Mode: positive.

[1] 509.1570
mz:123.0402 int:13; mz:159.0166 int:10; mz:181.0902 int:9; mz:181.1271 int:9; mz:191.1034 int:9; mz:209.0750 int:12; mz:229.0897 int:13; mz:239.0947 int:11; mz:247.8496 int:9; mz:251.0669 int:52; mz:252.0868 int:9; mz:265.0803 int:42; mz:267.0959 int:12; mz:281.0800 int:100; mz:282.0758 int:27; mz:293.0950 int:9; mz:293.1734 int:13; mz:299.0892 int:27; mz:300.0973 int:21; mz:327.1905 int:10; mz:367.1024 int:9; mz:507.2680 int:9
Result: Ion C29H26NaO7+, likely [M+Na]+ of C29H26O7; structure open. This scan alone may not settle the call. Estimated probability 0.86. Retention time: 587 s.
Peak formulas, by exact mass: 191.1034 = C10H16NaO2+; 251.0669 = C14H12NaO3+; 281.0800 = C17H13O4+; 299.0892 = C15H16NaO5+; 300.0973 = C15H17NaO5+•

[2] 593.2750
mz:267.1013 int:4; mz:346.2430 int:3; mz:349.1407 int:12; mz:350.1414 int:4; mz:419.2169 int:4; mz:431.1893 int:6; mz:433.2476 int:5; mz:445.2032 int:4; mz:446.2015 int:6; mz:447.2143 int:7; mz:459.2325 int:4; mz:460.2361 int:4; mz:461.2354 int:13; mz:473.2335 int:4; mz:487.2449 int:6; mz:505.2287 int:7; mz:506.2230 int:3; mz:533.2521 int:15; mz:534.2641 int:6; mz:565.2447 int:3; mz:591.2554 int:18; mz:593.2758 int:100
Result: Ion formula probably C35H37N4O5+. This scan alone may not settle the call. Estimated probability 0.78. Retention time: 588 s.
Peak formulas, by exact mass: 267.1013 = C17H15O3+; 349.1407 = C20H19N3O3+•; 431.1893 = C30H25NO2+•; 433.2476 = C27H33N2O3+; 445.2032 = C29H25N4O+; 447.2143 = C26H29N3O4+•; 459.2325 = C33H31O2+; 460.2361 = C28H32N2O4+•; 487.2449 = C29H33N3O4+•; 533.2521 = C33H33N4O3+; 565.2447 = C33H33N4O5+; 593.2758 = C35H37N4O5+ precursor

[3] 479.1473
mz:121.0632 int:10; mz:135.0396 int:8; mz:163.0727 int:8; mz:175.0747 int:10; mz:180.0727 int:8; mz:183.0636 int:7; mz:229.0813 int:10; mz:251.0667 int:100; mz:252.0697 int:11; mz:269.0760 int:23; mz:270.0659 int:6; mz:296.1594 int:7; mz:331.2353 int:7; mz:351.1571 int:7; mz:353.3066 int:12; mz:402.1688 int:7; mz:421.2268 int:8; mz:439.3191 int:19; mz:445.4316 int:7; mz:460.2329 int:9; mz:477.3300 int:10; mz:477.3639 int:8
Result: Ion formula C28H24NaO6+; adduct and structure open. This scan alone may not settle the call. Estimated probability 0.97. Retention time: 588 s.
Peak formulas, by exact mass: 121.0632 = C6H10NaO+; 163.0727 = C8H12NaO2+; 175.0747 = C11H11O2+; 183.0636 = C7H12NaO4+; 251.0667 = C14H12NaO3+

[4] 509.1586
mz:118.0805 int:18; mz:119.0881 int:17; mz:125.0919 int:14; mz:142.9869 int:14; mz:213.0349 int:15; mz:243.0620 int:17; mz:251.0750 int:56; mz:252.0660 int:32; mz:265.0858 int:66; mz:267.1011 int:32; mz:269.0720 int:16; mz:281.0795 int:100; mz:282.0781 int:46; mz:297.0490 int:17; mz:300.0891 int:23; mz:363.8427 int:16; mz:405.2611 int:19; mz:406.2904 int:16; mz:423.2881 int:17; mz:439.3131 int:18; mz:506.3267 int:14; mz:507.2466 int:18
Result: Ion formula probably C29H26NaO7+. This scan alone may not settle the call. Some main peaks are unassigned, so the spectrum may be mixed. Retention time: 588 s.

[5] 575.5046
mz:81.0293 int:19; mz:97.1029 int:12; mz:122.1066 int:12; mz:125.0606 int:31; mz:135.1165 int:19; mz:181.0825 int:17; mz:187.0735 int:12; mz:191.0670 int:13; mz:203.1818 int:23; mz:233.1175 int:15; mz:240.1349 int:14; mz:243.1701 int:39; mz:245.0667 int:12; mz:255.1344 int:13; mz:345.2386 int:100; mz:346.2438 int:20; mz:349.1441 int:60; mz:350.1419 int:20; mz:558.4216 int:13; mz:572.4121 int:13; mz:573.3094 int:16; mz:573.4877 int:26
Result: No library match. Formula: undetermined. Small ions: 135.1165 C10H15+. Retention time: 590 s.

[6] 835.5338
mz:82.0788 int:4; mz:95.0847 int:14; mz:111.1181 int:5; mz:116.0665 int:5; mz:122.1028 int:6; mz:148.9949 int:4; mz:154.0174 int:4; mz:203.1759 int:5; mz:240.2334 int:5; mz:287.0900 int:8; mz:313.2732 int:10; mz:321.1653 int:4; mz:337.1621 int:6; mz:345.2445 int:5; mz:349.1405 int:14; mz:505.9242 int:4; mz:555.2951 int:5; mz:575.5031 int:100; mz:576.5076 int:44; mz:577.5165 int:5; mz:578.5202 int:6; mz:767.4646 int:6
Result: Ion C43H80O13P+, likely [M+H]+ of C43H79O13P; structure open. Estimated probability 0.87. Retention time: 590 s.
Peak formulas, by exact mass: 95.0847 = C7H11+; 287.0900 = C9H20O8P+; 313.2732 = C19H37O3+; 349.1405 = C15H26O7P+; 555.2951 = C25H48O11P+; 575.5031 = C37H67O4+; 577.5165 = C37H69O4+

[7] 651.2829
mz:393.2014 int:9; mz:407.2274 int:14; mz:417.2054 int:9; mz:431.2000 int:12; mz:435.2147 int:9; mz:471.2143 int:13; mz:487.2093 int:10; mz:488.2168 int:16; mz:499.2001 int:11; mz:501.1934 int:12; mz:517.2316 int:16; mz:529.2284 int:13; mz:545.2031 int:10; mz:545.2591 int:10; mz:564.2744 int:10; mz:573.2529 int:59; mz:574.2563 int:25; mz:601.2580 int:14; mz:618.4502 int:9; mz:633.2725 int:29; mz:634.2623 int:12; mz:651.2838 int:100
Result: Ion C37H39N4O7+, likely [M+H]+ of C37H38N4O7; structure open. This scan alone may not settle the call. Estimated probability 0.84. Retention time: 590 s.
Peak formulas, by exact mass: 393.2014 = C20H29N2O6+; 431.2000 = C31H27O2+; 488.2168 = C28H30N3O5+; 499.2001 = C33H27N2O3+; 517.2316 = C30H33N2O6+; 545.2031 = C29H29N4O7+; 564.2744 = C36H38NO5+; 633.2725 = C37H37N4O6+; 651.2838 = C37H39N4O7+ precursor

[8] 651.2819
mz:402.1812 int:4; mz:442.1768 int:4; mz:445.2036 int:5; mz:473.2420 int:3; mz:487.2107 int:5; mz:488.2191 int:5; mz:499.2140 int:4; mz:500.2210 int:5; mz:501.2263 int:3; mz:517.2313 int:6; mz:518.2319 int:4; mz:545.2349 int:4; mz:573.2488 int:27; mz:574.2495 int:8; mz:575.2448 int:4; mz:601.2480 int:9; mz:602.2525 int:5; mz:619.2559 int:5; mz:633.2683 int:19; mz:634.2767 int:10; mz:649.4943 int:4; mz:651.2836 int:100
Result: Ion formula probably C37H39N4O7+. Estimated probability 0.80. Retention time: 591 s.
Peak formulas, by exact mass: 402.1812 = C24H24N3O3+; 442.1768 = C26H24N3O4+; 473.2420 = C29H33N2O4+; 488.2191 = C28H30N3O5+; 499.2140 = C32H27N4O2+; 500.2210 = C34H30NO3+; 517.2313 = C30H33N2O6+; 518.2319 = C34H32NO4+; 573.2488 = C35H33N4O4+; 602.2525 = C36H34N4O5+•; 619.2559 = C36H35N4O6+; 633.2683 = C37H37N4O6+; 634.2767 = C37H38N4O6+•; 651.2836 = C37H39N4O7+ precursor

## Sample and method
Source: Citrus sinensis
Instrument: maXis 4G
Preparation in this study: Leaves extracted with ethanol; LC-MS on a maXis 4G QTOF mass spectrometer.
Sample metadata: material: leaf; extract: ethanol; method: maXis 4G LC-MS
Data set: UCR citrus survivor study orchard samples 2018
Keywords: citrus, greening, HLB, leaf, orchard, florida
